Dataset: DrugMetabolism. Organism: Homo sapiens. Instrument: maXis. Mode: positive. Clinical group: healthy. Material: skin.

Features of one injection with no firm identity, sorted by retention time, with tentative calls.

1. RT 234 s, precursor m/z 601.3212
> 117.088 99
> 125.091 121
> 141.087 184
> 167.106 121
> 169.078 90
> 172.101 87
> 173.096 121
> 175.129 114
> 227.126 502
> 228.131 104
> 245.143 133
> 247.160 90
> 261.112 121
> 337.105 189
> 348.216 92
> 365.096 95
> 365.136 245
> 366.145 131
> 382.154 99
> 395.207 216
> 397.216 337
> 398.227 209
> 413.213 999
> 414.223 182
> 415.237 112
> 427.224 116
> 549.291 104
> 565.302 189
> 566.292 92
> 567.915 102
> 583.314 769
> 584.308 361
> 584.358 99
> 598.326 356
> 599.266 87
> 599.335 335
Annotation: Likely Tetrahydropiperine, O=C(CCCCc1ccc2c(c1)OCO2)N1CCCCC1 (C17H23NO3, [2M+Na]+). Another ion of the same compound would help confirm this.
Peak assignments: m/z 141.087 C6H14NaO2+ | m/z 167.106 C10H15O2+ | m/z 173.096 C12H13O+ | m/z 261.112 C15H17O4+ | m/z 365.096 C19H18NaO6+ | m/z 366.145 C23H21NNaO2+ | m/z 395.207 C25H28N2NaO+ | m/z 413.213 C28H29O3+ | m/z 583.314 C34H44N2NaO5+ (H2O lost)

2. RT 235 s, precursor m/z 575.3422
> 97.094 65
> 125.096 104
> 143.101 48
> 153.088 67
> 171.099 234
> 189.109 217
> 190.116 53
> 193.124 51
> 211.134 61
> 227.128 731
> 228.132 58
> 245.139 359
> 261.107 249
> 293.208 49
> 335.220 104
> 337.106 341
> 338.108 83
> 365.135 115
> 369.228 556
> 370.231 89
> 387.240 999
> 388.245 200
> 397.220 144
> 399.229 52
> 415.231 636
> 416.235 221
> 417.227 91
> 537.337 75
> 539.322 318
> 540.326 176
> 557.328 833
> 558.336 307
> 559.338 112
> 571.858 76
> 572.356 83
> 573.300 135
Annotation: Tentative composition C29H51O11+.
Peak assignments: m/z 125.096 C8H13O+ | m/z 171.099 C9H15O3+ | m/z 211.134 C12H19O3+ | m/z 227.128 C12H19O4+ | m/z 245.139 C12H21O5+ | m/z 293.208 C18H29O3+ | m/z 335.220 C20H31O4+ | m/z 369.228 C20H33O6+ | m/z 387.240 C20H35O7+ | m/z 397.220 C21H33O7+ | m/z 415.231 C21H35O8+ | m/z 417.227 C17H37O11+ | m/z 539.322 C29H47O9+ (2 H2O lost) | m/z 557.328 C29H49O10+ (H2O lost)

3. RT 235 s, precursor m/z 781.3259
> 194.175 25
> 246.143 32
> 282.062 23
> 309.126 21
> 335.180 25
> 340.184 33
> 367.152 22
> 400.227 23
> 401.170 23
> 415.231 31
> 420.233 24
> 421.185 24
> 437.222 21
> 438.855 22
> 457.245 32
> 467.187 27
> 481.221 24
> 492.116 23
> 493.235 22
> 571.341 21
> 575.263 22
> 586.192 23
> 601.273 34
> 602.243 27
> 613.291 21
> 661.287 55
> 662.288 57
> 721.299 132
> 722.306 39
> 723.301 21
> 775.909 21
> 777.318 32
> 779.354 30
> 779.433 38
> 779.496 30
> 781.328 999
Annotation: Tentative composition C36H54NaO17+.
Peak assignments: m/z 457.245 C23H37O9+ | m/z 493.235 C24H38NaO9+ | m/z 613.291 C32H46NaO10+ | m/z 721.299 C34H50NaO15+ (C2H4O2 lost) | m/z 781.328 C36H54NaO17+ precursor

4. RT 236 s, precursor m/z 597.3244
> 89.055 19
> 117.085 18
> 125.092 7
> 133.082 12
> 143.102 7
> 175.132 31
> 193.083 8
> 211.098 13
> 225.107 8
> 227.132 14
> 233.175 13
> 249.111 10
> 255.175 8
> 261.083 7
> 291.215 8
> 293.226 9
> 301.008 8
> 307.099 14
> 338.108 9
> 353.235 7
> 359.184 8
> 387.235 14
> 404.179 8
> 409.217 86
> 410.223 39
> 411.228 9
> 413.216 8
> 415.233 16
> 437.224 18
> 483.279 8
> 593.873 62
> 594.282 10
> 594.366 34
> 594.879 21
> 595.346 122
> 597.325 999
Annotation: Composition C29H50NaO11+; not identified further. A better scan would help confirm this.

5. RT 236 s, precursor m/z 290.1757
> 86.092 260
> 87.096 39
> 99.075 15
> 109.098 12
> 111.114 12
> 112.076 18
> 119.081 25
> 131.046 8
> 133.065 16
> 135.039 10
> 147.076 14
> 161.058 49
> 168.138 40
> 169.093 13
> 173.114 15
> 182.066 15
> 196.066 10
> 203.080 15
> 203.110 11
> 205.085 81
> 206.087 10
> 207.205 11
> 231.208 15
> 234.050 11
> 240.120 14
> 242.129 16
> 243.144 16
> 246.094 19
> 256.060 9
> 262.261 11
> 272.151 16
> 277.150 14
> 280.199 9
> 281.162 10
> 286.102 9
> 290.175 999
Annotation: Composition C17H24NO3+; not identified further.

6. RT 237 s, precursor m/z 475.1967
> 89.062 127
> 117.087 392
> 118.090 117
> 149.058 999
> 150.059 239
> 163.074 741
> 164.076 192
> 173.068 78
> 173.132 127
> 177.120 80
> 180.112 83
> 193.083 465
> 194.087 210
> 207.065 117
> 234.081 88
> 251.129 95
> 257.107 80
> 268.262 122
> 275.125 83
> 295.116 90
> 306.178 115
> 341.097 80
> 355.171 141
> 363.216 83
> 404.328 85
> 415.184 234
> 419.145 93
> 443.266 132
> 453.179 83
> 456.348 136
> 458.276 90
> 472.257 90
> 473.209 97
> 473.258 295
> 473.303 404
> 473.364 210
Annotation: Tentative composition C25H31O9+. A better scan would help confirm this.

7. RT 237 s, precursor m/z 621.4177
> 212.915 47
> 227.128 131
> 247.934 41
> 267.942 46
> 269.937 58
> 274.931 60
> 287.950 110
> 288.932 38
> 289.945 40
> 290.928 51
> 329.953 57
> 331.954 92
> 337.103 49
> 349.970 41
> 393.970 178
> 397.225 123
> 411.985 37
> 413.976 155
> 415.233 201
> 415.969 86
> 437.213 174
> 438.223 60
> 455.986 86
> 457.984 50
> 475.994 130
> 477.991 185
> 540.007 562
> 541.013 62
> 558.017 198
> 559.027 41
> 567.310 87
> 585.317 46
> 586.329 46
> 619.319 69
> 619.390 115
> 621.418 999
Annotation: Tentative composition C30H62NaO11+. Another ion of the same compound would help confirm this. Some main peaks are unassigned, so the spectrum may be mixed.

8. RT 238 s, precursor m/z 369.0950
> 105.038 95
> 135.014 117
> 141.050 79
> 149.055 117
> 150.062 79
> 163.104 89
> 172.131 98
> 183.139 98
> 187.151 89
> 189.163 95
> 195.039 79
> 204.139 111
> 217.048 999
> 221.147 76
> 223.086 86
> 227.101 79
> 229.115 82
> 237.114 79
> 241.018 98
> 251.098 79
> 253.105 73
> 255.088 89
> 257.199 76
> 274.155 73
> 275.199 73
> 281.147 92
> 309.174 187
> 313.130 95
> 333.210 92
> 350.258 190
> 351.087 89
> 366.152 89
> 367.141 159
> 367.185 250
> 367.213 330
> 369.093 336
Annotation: Tentative composition C18H18NaO7+. A better scan would help confirm this.
